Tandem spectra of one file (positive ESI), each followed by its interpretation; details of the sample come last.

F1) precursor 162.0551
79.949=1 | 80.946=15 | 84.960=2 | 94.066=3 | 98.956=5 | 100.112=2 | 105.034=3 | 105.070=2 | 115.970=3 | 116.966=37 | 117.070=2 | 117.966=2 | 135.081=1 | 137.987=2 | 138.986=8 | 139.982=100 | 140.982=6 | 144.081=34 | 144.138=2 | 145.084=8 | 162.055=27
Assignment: The ion is C9H8NO2+. Possibly formed in the source. Some main peaks are unassigned, so the spectrum may be mixed. It comes off at 1.3 min.

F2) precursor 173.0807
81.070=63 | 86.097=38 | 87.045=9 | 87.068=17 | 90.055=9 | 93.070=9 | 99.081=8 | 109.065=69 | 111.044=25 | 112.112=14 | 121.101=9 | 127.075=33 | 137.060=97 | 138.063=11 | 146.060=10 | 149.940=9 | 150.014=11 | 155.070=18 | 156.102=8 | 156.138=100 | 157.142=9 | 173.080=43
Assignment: Precursor loses H2O to 155.070, 2 H2O to 137.060, CH2O2 to 127.075, CH2O2 + H2O to 109.065. By mass alone: 127.075 C7H11O2+, 111.044 C6H7O2+, 109.065 C7H9O+, 99.081 C6H11O+, 93.070 C7H9+, 87.045 C4H7O2+, 81.070 C6H9+. Formula: undetermined. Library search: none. It comes off at 1.3 min.

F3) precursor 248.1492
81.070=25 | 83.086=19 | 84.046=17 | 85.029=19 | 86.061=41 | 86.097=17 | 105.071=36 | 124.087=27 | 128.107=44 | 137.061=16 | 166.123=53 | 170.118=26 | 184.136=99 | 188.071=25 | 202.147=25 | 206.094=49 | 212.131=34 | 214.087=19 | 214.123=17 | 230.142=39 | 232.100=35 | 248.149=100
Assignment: Best ion formula, uncertain: C11H22NO5+. This scan alone may not settle the call. It comes off at 1.3 min.

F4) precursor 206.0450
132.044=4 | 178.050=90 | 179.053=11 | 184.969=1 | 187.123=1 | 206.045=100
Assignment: [M+H]+ of C10H7NO4; best candidate, uncertain: xanthurenic acid, O=C(O)c1cc(O)c2cccc(O)c2n1. Likely class: Quinolines and derivatives. It comes off at 1.3 min.
Assigned peaks: 132.044 = C8H6NO+ (C2H2O3 lost); 178.050 = C9H8NO3+ (CO lost); 206.045 = C10H8NO4+ precursor
Possible structures for C10H7NO4 [M+H]+ (probability): xanthurenic acid, O=C(O)c1cc(O)c2cccc(O)c2n1 (0.52); 6-hydroxykynurenic acid, O=C(O)c1cc(=O)c2cc(O)ccc2[nH]1 (0.04); something else (0.44)

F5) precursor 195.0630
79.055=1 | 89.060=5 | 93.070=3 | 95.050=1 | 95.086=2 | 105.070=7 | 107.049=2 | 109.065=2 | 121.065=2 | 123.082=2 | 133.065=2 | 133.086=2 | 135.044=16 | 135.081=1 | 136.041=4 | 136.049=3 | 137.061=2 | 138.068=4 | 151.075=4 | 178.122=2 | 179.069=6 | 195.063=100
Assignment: Ion C8H12NaO4+, likely [M+Na]+ of C8H12O4; structure open. It comes off at 1.3 min.
Assigned peaks: 79.055 = C6H7+; 89.060 = C4H9O2+; 93.070 = C7H9+; 95.050 = C6H7O+; 107.049 = C7H7O+ (CH5NaO3 lost); 109.065 = C7H9O+ (CH3NaO3 lost); 121.065 = C8H9O+ (H3NaO3 lost); 135.044 = C8H7O2+ (H5NaO2 lost); 138.068 = C8H10O2+•; 195.063 = C8H12NaO4+ precursor

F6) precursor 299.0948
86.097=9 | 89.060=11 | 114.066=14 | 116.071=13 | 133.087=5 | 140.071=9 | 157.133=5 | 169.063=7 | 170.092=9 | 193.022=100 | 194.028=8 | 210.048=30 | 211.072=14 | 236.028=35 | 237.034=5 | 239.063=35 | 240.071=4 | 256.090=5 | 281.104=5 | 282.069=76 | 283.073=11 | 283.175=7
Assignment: Precursor loses NH3 to 282.069. By mass alone: 170.092 C7H12N3O2+, 116.071 C5H10NO2+, 114.066 C4H8N3O+, 89.060 C4H9O2+, 86.097 C5H12N+. Formula: undetermined. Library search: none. It comes off at 1.3 min.

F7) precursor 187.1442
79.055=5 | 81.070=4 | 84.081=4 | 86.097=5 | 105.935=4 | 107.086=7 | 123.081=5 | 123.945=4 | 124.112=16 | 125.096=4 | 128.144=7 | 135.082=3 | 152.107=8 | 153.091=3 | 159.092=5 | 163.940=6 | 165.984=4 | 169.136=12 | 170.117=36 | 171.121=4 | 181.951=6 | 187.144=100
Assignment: Ion C9H19N2O2+, likely [M+H]+ of C9H18N2O2; structure open. It comes off at 1.3 min.
Assigned peaks: 79.055 = C6H7+; 81.070 = C6H9+; 84.081 = C5H10N+; 86.097 = C5H12N+; 107.086 = C8H11+ (CH8N2O2 lost); 123.081 = C8H11O+ (CH8N2O lost); 124.112 = C8H14N+ (CH5NO2 lost); 128.144 = C8H18N+ (CHNO2 lost); 152.107 = C9H14NO+ (H2O + NH3 lost); 170.117 = C9H16NO2+ (NH3 lost); 187.144 = C9H19N2O2+ precursor

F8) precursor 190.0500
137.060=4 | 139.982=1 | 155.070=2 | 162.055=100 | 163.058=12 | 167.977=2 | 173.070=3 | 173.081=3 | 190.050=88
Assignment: Likely Kynurenic acid, O=C(O)c1cc(=O)c2ccccc2[nH]1 (C10H7NO3, [M+H]+). Likely class: Quinolines and derivatives. This scan alone may not settle the call. It comes off at 1.3 min.
Assigned peaks: 162.055 = C9H8NO2+ (CO lost); 190.050 = C10H8NO3+ precursor
Possible structures for C10H7NO3 [M+H]+ (probability): Kynurenic acid, O=C(O)c1cc(=O)c2ccccc2[nH]1 (0.72); something else (0.28)

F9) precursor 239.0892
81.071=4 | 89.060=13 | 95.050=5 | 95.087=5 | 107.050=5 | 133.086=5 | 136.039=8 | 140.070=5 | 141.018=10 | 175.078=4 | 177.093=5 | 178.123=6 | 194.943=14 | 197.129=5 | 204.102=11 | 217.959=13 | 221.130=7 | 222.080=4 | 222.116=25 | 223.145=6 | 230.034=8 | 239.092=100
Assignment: By mass alone: 95.050 C6H7O+, 89.060 C4H9O2+. Possible markers: 89.060 (polyethylene glycol unit). Formula: undetermined. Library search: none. It comes off at 1.3 min.

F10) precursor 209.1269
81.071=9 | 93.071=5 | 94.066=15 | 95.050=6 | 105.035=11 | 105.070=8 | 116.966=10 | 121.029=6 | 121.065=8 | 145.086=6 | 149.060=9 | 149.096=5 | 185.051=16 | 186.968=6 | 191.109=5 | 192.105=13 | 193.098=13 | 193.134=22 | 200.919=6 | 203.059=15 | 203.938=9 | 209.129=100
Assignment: By mass alone: 121.065 C8H9O+, 105.070 C8H9+, 81.071 C6H9+. Formula: undetermined. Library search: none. It comes off at 1.3 min.

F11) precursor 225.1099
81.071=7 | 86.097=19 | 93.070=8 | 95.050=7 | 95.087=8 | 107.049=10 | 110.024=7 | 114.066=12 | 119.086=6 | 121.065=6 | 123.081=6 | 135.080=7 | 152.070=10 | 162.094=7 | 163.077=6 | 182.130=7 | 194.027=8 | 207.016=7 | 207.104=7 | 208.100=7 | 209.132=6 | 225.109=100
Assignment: By mass alone: 114.066 C4H8N3O+, 86.097 C5H12N+, 81.071 C6H9+. Possible markers: 86.097 (leucine or isoleucine immonium). Formula: undetermined. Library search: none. It comes off at 1.3 min.

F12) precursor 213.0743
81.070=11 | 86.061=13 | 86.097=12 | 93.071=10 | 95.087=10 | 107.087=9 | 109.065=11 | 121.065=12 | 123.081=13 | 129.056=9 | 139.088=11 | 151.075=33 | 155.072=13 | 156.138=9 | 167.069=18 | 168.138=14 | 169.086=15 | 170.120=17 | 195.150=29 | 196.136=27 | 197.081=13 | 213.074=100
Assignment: Precursor loses CO2 to 169.086, CH2O2 to 167.069. By mass alone: 123.081 C8H11O+, 121.065 C8H9O+, 109.065 C7H9O+, 81.070 C6H9+. Formula: undetermined. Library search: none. It comes off at 1.3 min.

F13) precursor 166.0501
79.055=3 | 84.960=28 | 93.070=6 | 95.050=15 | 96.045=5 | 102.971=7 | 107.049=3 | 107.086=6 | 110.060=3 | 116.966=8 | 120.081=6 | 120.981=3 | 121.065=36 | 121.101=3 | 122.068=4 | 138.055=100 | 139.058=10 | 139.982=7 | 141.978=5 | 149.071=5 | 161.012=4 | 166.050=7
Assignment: Best ion formula, uncertain: C8H8NO3+. It comes off at 1.3 min.
Assigned peaks: 95.050 = C6H7O+ (C2HNO2 lost); 96.045 = C5H6NO+ (C3H2O2 lost); 138.055 = C7H8NO2+ (CO lost); 166.050 = C8H8NO3+ precursor

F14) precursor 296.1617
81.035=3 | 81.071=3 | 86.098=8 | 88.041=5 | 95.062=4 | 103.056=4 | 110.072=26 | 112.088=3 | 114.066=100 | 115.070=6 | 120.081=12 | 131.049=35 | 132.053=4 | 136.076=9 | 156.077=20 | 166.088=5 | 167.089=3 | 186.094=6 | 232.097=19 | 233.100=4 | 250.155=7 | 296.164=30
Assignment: By mass alone: 156.077 C6H10N3O2+, 136.076 C8H10NO+, 120.081 C8H10N+, 114.066 C4H8N3O+, 110.072 C5H8N3+. Possible markers: 110.072 (histidine immonium). Ranked ion formulas (unconfirmed): C14H22N3O4+ 0.21. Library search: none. It comes off at 1.3 min.

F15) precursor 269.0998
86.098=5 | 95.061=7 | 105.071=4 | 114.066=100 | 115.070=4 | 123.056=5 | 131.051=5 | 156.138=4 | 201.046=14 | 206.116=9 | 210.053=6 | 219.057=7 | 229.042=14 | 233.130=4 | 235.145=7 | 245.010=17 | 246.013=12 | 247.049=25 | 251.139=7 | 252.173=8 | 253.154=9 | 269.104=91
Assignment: By mass alone: 123.056 C6H7N2O+, 114.066 C4H8N3O+, 95.061 C5H7N2+. Formula: undetermined. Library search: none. It comes off at 1.4 min.

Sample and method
Source given for the study: Homo sapiens
Mass spectrometer: Q Exactive
Preparation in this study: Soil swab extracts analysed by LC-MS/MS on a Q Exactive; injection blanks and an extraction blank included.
Sample: health: post rupture; treatment: corpse decomposition; material: soil beneath corpse left hip; time: 18 days since placement; setting: pine forest
Data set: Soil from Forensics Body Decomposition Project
Keywords: Corpse, Swab, Decomposition
